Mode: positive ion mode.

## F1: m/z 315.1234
# Vs (>70%)
149.0595 [C9H9O2+]
# S (30-70%)
105.0338 [C7H5O+ benzoyl]
# W (<10%)
85.0662 105.0690 110.0610 114.0633 127.0743 136.0769 138.0541 141.0654 147.0793 149.0232 150.0642 151.0795 159.0671 166.0979 176.0865 193.1322 203.0609 216.1249 223.1441 237.1530 267.1700 277.1538 279.1617 295.1664 297.1770 313.1745
Result: Likely Diethylene glycol dibenzoate, O=C(OCCOCCOC(=O)c1ccccc1)c1ccccc1 (C18H18O5, [M+H]+). A better scan would help confirm this. It comes off at 1.3 min.
Structure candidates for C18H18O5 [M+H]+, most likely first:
Diethylene glycol dibenzoate, O=C(OCCOCCOC(=O)c1ccccc1)c1ccccc1, p=87%
other, p=13%

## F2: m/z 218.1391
# Vs (>70%)
99.0442 [C5H7O2+] 144.0812
# S (30-70%)
141.0925 [C8H13O2+] 155.1066 [C9H15O2+] 183.1024 [C10H15O3+]
# M (10-30%)
97.0649 [C6H9O+] 109.0651 [C7H9O+] 119.0853 [C9H11+] 123.0809 [C8H11O+] 125.0601 [C7H9O2+] 127.0754 [C7H11O2+] 137.0962 [C9H13O+] 143.0755 145.0855 165.0921 [C10H13O2+]
# W (<10%)
71.0517 81.0708 [C6H9+] 85.0660 [C5H9O+] 93.0699 [C7H9+] 95.0516 95.0868 [C7H11+] 100.0483 109.1013 [C8H13+] 117.0708 [C9H9+] 130.0636 138.0991 140.1067 147.0811 [C10H11O+]
Result: Likely formula C10H16O4 ([M+NH4]+, ion C10H20NO4+). It comes off at 1.5 min.
Structure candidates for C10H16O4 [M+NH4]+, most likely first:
6,9-dioxo-decanoic acid, CC(=O)CCC(=O)CCCCC(=O)O, p=32%
4-acetyl-4-hydroxyoctane-2,7-dione, CC(=O)CCC(O)(CC(C)=O)C(C)=O, p=3%
other, p=65%

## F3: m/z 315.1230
# Vs (>70%)
149.0603 [C9H9O2+]
# S (30-70%)
105.0337 [C7H5O+ benzoyl]
# M (10-30%)
181.0737
# W (<10%)
86.0972 110.0722 114.0656 116.0708 126.0913 128.1075 135.0440 [C8H7O2+] 135.0816 138.0917 140.0688 150.0611 150.0922 157.0859 [C8H13O3+] 159.0355 168.0677 169.0959 170.0846 189.0445 203.0236 207.0505 207.1140 221.0347 297.1799 313.1139 313.1804
Result: Likely Diethylene glycol dibenzoate, O=C(OCCOCCOC(=O)c1ccccc1)c1ccccc1 (C18H18O5, [M+H]+). It comes off at 0.7 min.
Structure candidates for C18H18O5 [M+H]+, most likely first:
Diethylene glycol dibenzoate, O=C(OCCOCCOC(=O)c1ccccc1)c1ccccc1, p=79%
other, p=21%

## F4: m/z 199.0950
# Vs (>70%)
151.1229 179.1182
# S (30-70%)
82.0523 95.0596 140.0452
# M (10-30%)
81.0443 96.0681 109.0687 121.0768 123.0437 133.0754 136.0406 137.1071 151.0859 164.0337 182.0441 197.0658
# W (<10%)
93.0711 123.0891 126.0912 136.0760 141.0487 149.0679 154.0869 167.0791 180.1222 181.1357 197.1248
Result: Tentative composition C8H16NaO4+. This ion alone may not settle the call. Much of the strong signal is not assigned to this ion. It comes off at 0.7 min.

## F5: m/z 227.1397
# Vs (>70%)
163.1235 [C10H15N2+]
# S (30-70%)
105.0350 149.0612 191.1186 [C11H15N2O+] 209.1283 [C11H17N2O2+]
# M (10-30%)
84.0806 [C5H10N+] 95.0591 105.0688 107.0588 109.0743 121.0765 [C7H9N2+] 122.0939 123.0491 125.0722 [C6H9N2O+] 126.0566 131.0844 135.0911 [C8H11N2+] 136.0748 149.1041 152.0715 [C8H10NO2+] 163.0897 164.1252 166.1224 [C10H16NO+] 167.0738 167.1181 [C9H15N2O+] 181.1338 [C10H17N2O+] 225.1204 227.1420 [C11H19N2O3+ precursor]
Result: Tentative composition C11H19N2O3+. This ion alone may not settle the call. It comes off at 0.6 min.

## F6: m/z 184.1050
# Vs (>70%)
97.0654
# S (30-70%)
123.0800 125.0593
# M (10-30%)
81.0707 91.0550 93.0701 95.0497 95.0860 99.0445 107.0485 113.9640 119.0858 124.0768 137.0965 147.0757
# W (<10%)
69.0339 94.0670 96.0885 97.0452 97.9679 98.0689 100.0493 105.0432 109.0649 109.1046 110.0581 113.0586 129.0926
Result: Not annotated. It comes off at 1.5 min.

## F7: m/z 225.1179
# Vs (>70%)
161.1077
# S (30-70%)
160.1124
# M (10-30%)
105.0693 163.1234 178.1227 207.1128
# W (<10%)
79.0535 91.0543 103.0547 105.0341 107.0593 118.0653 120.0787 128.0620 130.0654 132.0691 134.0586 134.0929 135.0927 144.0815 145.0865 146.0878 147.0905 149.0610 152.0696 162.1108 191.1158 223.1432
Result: Low-mass fragments fit 163.1234 C10H15N2+, 161.1077 C10H13N2+, 118.0653 C8H8N+. It comes off at 0.8 min.

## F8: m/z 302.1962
# Vs (>70%)
102.0914 [C5H12NO+]
# S (30-70%)
84.0801 [C5H10N+] 120.0814 [C8H10N+] 145.0496 [C6H9O4+] 202.1086 [C9H16NO4+] 302.1957 [C15H28NO5+ precursor]
# M (10-30%)
81.0700 [C6H9+] 84.0462 116.0705 [C5H10NO2+] 123.0448 [C7H7O2+] 123.1161 128.0712 [C6H10NO2+] 137.0694 140.0712 [C7H10NO2+] 162.0750 163.1230 166.0873 [C9H12NO2+] 167.0817 175.0858 193.0981 213.1216 219.1497 223.1437 247.1481 265.1564 283.1322 283.1658
# W (<10%)
125.0619
Result: Tentative composition C15H28NO5+. It comes off at 0.6 min.

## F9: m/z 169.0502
# Vs (>70%)
111.0077 [C5H3O3+]
# S (30-70%)
141.0548 [C7H9O3+]
# M (10-30%)
68.9988 84.9605 126.0307 [C6H6O3+•]
# W (<10%)
81.0345 81.0705 [C6H9+] 93.0317 96.0208 109.0289 111.0455 112.0126 112.0491 123.0407 124.0130 154.0259
Result: [M+H]+ of C8H8O4; best candidate, uncertain: 2,6-Dimethoxyquinone, COC1=CC(=O)C=C(OC)C1=O. Likely class: Organooxygen compounds. It comes off at 1.7 min.
Structure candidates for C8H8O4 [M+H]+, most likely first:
2,6-Dimethoxyquinone, COC1=CC(=O)C=C(OC)C1=O, p=60%
2,5-Dimethoxy-1,4-benzoquinone, COC1=CC(=O)C(OC)=CC1=O, p=14%
4,5-dimethoxycyclohexa-3,5-diene-1,2-dione, COC1=CC(=O)C(=O)C=C1OC, p=5%
3,5-dimethoxycyclohexa-3,5-diene-1,2-dione, COC1=CC(=O)C(=O)C(OC)=C1, p=4%
other, p=17%

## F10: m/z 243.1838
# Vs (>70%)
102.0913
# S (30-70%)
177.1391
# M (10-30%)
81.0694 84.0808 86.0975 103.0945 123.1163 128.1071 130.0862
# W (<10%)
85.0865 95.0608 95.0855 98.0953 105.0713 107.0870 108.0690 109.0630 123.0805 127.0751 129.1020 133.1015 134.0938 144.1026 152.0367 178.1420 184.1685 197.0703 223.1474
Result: Low-mass fragments fit 95.0855 C7H11+, 86.0975 C5H12N+, 84.0808 C5H10N+, 81.0694 C6H9+. Commonly read as 84.0808 (lysine or pipecolate immonium), though other structures fit. It comes off at 1.7 min.

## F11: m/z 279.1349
# Vs (>70%)
136.0762 [C8H10NO+]
# M (10-30%)
91.0540 [C7H7+] 116.0693 119.0492 [C8H7O+] 123.0432 132.0436 195.1092 214.1496 263.1392 277.1216 277.1563 279.1353 [C14H19N2O4+ precursor]
# W (<10%)
100.1130 [C6H14N+] 105.0699 [C8H9+] 121.0666 123.0803 [C8H11O+] 133.0797 151.0840 159.0915 [C10H11N2+] 160.1103 162.0549 [C9H8NO2+] 162.0919 [C10H12NO+] 165.0870 [C5H13N2O4+] 176.1093 181.0863 [C10H13O3+] 215.1396 259.1072 260.1263
Result: Likely formula C14H18N2O4 ([M+H]+, ion C14H19N2O4+). It comes off at 0.7 min.

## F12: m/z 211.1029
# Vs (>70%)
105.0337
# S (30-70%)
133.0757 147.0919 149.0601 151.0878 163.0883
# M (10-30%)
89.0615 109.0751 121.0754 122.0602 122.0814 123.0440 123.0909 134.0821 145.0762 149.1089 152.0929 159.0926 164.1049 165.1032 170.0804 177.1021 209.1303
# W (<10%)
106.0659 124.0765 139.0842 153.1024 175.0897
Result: Low-mass fragments fit 147.0919 C9H11N2+, 106.0659 C7H8N+. It comes off at 0.6 min.

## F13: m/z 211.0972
# Vs (>70%)
105.0331 [C7H5O+]
# S (30-70%)
149.0602 [C9H9O2+]
# M (10-30%)
91.0555 [C7H7+] 95.0508 134.0969 135.0825 151.0413 165.1388 167.0716 [C9H11O3+]
# W (<10%)
70.0658 79.0562 84.9586 105.0705 [C8H9+] 107.0835 109.0711 117.0702 [C9H9+] 123.0451 [C7H7O2+] 134.0598 136.0399 136.0805 138.0587 150.0602 152.0715 165.0597 192.1375 193.1317 207.0520 209.1615
Result: Likely formula C11H14O4 ([M+H]+, ion C11H15O4+). It comes off at 0.8 min.
Structure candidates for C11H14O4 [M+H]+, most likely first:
2-(2-Hydroxyethoxy)ethyl benzoate, O=C(OCCOCCO)c1ccccc1, p=22%
2-(methoxymethoxy)ethyl benzoate, COCOCCOC(=O)c1ccccc1, p=4%
other, p=74%

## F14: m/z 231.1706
# Vs (>70%)
84.0810 [C5H10N+]
# S (30-70%)
86.0953 130.0866 [C6H12NO2+]
# M (10-30%)
70.0665 100.0746 105.0364 122.0843 [C7H10N2+•] 129.1025 [C6H13N2O+] 137.0688 147.1137 [C6H15N2O2+]
# W (<10%)
74.0613 94.0686 109.0641 [C7H9O+] 110.0970 [C7H12N+] 114.0649 124.0761 [C7H10NO+] 128.0733 136.0749 139.0860 150.0787 151.0876 [C8H11N2O+] 152.0712 159.0958 167.0744 173.0794 179.0798 185.0738 201.0981
Result: Likely formula C11H22N2O3 ([M+H]+, ion C11H23N2O3+). Likely class: Carboxylic acids and derivatives. It comes off at 0.6 min.

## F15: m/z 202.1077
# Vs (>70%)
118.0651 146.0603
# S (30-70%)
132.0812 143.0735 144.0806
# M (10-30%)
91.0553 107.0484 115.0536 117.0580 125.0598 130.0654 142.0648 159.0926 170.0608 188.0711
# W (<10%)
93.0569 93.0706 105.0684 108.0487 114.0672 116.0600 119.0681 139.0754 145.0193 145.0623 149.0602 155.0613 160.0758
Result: Not annotated. It comes off at 1.0 min.

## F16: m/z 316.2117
# Vs (>70%)
149.0600 [C9H9O2+]
# S (30-70%)
105.0337 [C7H5O+]
# M (10-30%)
216.1236 [C10H18NO4+] 297.1792 316.2117 [C16H30NO5+ precursor]
# W (<10%)
103.0380 105.0697 106.0378 107.0469 115.0393 [C5H7O3+] 116.1068 123.0809 134.0953 135.0820 139.0410 140.1440 144.0669 145.0631 149.0191 150.0630 159.0647 [C7H11O4+] 176.0932 [C7H14NO4+] 192.0417 207.0610 211.0853 217.1225 [C14H17O2+] 260.1576 279.1685
Result: Tentatively COC(=O)CCC(=O)OCCN1C(C)(C)CC(O)CC1(C)C or a related isomer (C16H29NO5, [M+H]+). It comes off at 1.5 min.
Structure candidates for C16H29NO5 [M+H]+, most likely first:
COC(=O)CCC(=O)OCCN1C(C)(C)CC(O)CC1(C)C, p=41%
C=C(CC(=O)OC)OOCCN1C(C)(C)CC(O)CC1(C)C, p=7%
COC(=O)CCC(=O)OCCN1C(C)(C)CCC(O)C1(C)C, p=5%
other, p=47%

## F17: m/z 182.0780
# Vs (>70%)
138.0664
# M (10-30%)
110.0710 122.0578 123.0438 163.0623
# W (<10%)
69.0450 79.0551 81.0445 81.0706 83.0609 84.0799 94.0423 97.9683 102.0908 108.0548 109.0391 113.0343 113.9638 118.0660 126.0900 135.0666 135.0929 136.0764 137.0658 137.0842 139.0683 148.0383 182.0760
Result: Mass differences fit C2H4O2 to 122.0578. Low-mass fragments fit 113.0343 C4H5N2O2+, 110.0710 C5H8N3+. Commonly read as 110.0710 (histidine immonium), though other structures fit. It comes off at 0.7 min.

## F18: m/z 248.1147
# Vs (>70%)
230.1042 [C11H12N5O+] 248.1147 [C11H14N5O2+ precursor]
# S (30-70%)
202.0730 [C9H8N5O+] 215.0801 [C10H9N5O+•] 217.0953 [C10H11N5O+•]
# M (10-30%)
158.0599 187.0941 203.0780 214.0719 [C10H8N5O+] 216.0865 218.1029 [C10H12N5O+]
# W (<10%)
96.0675 99.0449 [C5H7O2+] 120.0438 127.0742 130.0655 132.0820 148.0733 151.0463 151.0758 162.0905 171.0867 173.0496 188.1020 189.0625 189.1006 [C9H11N5+•] 190.1029 231.1077
Result: Likely formula C11H13N5O2 ([M+H]+, ion C11H14N5O2+). It comes off at 0.9 min.
Structure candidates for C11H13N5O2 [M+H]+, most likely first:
CC(CO)c1cn2c3nc[nH]c3c(=O)n(C)c2n1 (in silico), p=17%
other, p=83%

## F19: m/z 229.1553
# Vs (>70%)
114.0918 [C6H12NO+]
# M (10-30%)
86.0961 [C5H12N+] 105.0342 [C7H5O+] 115.0947 116.0703 [C5H10NO2+] 149.0604
# W (<10%)
70.0668 72.0838 79.0535 94.0654 95.0501 96.0841 105.0689 106.0349 107.0567 109.0671 117.0723 118.0617 123.0437 123.0797 131.0848 133.0759 139.0837 149.0956 150.0628 210.0764 211.0822 227.1435
Result: Likely formula C11H20N2O3 ([M+H]+, ion C11H21N2O3+). Likely class: Carboxylic acids and derivatives. A better scan would help confirm this. It comes off at 1.1 min.
Structure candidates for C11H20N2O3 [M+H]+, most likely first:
Leucylproline, CC(C)CC(N)C(=O)N1CCCC1C(=O)O, p=20%
CC=C(NC(=O)C(N)CC(C)C)C(=O)OC (in silico), p=5%
H-Ile-Pro-OH, CCC(C)C(N)C(=O)N1CCCC1C(=O)O, p=4%
other, p=71%

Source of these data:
Sample origin: Homo sapiens
MS platform: impact
Run details: method: C18 reverse phase, positive ESI, Bruker Maxis Impact; material: feces; extract: methanol-water (1:1); clinical group: healthy
Title: SEED Grants - - Fecal
Accession: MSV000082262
